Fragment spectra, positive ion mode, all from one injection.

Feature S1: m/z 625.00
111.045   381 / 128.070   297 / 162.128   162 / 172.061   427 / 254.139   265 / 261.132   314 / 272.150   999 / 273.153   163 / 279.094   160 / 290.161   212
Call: Reads as inorganic or metal-containing ion. This scan alone may not settle the call. Estimated probability 0.78. RT = 2.7 min

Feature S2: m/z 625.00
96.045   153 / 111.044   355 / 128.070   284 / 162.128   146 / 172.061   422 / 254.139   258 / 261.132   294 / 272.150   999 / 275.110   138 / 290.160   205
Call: Reads as inorganic or metal-containing ion. This scan alone may not settle the call. Estimated probability 0.78. RT = 2.7 min

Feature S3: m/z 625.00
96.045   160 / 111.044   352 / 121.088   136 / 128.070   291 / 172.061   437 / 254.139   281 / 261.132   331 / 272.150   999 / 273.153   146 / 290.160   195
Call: Reads as inorganic or metal-containing ion. This scan alone may not settle the call. Estimated probability 0.78. RT = 2.7 min

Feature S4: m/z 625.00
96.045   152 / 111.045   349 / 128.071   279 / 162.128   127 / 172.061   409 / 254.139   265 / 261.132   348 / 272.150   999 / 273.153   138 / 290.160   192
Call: Reads as inorganic or metal-containing ion. This scan alone may not settle the call. Estimated probability 0.78. RT = 2.7 min

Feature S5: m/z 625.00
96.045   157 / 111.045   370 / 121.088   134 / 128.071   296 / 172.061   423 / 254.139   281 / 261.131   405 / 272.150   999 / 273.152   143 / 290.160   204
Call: Reads as inorganic or metal-containing ion. This scan alone may not settle the call. Estimated probability 0.78. RT = 2.7 min

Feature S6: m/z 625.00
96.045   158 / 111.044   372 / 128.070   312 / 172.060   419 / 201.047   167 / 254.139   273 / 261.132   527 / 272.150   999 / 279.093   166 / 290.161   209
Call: Reads as inorganic or metal-containing ion. This scan alone may not settle the call. Estimated probability 0.78. RT = 2.7 min

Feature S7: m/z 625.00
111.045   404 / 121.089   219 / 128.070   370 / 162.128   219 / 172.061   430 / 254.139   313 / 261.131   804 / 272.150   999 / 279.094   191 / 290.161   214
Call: Reads as inorganic or metal-containing ion. This scan alone may not settle the call. Estimated probability 0.78. RT = 2.7 min

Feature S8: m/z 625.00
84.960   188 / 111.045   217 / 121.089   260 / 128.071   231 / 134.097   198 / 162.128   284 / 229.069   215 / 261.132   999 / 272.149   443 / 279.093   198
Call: Reads as inorganic or metal-containing ion. This scan alone may not settle the call. Estimated probability 0.78. RT = 2.7 min

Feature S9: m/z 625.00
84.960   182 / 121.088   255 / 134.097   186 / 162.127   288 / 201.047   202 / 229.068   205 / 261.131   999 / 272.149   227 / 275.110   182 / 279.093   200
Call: Reads as inorganic or metal-containing ion. This scan alone may not settle the call. Estimated probability 0.78. RT = 2.7 min

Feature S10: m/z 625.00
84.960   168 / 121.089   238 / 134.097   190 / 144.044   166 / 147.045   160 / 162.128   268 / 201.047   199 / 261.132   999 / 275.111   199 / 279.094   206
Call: Reads as inorganic or metal-containing ion. This scan alone may not settle the call. Estimated probability 0.78. RT = 2.8 min

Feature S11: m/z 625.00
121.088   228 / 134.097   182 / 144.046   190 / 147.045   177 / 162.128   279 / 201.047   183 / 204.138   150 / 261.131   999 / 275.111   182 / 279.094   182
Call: Reads as inorganic or metal-containing ion. This scan alone may not settle the call. Estimated probability 0.78. RT = 2.8 min

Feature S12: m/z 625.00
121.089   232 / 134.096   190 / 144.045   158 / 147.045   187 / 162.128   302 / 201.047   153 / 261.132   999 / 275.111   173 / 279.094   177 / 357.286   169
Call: Reads as inorganic or metal-containing ion. This scan alone may not settle the call. Estimated probability 0.78. RT = 2.8 min

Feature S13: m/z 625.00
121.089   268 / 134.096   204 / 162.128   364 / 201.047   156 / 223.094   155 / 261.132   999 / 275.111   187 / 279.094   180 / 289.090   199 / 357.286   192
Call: Reads as inorganic or metal-containing ion. This scan alone may not settle the call. Estimated probability 0.78. RT = 2.8 min

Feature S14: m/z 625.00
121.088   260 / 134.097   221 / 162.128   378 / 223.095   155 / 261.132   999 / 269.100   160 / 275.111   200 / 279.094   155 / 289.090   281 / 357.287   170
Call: Reads as inorganic or metal-containing ion. This scan alone may not settle the call. Estimated probability 0.78. RT = 2.8 min

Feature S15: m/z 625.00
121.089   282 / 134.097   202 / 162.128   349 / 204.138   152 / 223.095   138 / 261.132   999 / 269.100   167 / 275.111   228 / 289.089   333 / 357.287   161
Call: Reads as inorganic or metal-containing ion. This scan alone may not settle the call. Estimated probability 0.78. RT = 2.8 min

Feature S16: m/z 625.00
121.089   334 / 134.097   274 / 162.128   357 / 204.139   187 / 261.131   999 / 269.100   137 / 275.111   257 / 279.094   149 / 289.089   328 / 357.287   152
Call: Reads as inorganic or metal-containing ion. This scan alone may not settle the call. Estimated probability 0.78. RT = 2.8 min

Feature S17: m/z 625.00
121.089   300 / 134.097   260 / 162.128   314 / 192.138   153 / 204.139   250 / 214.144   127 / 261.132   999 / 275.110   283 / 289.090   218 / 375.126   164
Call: Reads as inorganic or metal-containing ion. This scan alone may not settle the call. Estimated probability 0.78. RT = 2.8 min

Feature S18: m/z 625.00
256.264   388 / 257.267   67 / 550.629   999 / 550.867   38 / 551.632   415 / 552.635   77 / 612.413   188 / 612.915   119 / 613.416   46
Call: Reads as siloxane background ion. This scan alone may not settle the call. Estimated probability 0.93. RT = 12.4 min

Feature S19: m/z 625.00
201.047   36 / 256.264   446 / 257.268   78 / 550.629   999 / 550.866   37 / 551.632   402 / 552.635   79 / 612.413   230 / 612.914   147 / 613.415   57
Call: Reads as siloxane background ion. This scan alone may not settle the call. Estimated probability 0.93. RT = 12.5 min

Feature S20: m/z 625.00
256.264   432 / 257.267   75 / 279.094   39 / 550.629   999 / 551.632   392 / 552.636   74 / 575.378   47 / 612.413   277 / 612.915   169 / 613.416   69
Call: Reads as siloxane background ion. This scan alone may not settle the call. Estimated probability 0.93. RT = 12.5 min

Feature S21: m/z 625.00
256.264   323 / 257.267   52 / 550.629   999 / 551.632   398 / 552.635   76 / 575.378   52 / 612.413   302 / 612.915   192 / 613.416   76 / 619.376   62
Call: Reads as siloxane background ion. This scan alone may not settle the call. Estimated probability 0.93. RT = 12.5 min

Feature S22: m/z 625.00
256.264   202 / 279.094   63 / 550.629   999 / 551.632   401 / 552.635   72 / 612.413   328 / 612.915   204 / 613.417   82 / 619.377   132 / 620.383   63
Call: Reads as siloxane background ion. This scan alone may not settle the call. Estimated probability 0.93. RT = 12.5 min

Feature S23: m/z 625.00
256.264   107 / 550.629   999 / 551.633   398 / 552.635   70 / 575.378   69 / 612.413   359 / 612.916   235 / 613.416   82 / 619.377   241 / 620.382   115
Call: Reads as siloxane background ion. This scan alone may not settle the call. Estimated probability 0.93. RT = 12.5 min

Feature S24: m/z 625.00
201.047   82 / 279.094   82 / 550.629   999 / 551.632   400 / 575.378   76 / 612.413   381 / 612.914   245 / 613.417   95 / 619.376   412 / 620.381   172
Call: Reads as siloxane background ion. This scan alone may not settle the call. Estimated probability 0.93. RT = 12.5 min

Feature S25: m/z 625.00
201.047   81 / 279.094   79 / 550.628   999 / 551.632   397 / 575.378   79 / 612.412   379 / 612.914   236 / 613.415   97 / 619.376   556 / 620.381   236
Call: Reads as siloxane background ion. This scan alone may not settle the call. Estimated probability 0.93. RT = 12.5 min

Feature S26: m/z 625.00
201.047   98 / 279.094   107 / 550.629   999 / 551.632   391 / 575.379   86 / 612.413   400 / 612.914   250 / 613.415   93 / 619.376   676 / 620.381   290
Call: Reads as siloxane background ion. This scan alone may not settle the call. Estimated probability 0.93. RT = 12.5 min

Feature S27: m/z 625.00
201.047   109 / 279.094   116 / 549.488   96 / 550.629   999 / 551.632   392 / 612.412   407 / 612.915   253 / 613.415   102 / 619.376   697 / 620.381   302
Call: Reads as siloxane background ion. This scan alone may not settle the call. Estimated probability 0.93. RT = 12.5 min

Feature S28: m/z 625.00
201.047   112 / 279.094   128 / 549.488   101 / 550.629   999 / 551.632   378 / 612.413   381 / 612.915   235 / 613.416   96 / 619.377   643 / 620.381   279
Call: Reads as siloxane background ion. This scan alone may not settle the call. Estimated probability 0.93. RT = 12.5 min

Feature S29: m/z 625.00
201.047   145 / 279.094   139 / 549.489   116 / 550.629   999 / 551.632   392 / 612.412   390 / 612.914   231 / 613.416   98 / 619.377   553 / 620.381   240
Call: Reads as siloxane background ion. This scan alone may not settle the call. Estimated probability 0.93. RT = 12.5 min

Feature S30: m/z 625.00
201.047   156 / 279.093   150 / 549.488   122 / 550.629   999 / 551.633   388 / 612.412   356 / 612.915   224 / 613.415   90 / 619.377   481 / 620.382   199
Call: Reads as siloxane background ion. This scan alone may not settle the call. Estimated probability 0.93. RT = 12.5 min

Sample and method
Source given for the study: cover crops
Sample: material: root exudate; setting: hydroponic; method: UPLC T3 column, positive mode, Q-TOF DIA
Study: CoverCrop RootExudates LCMS/MS DIA
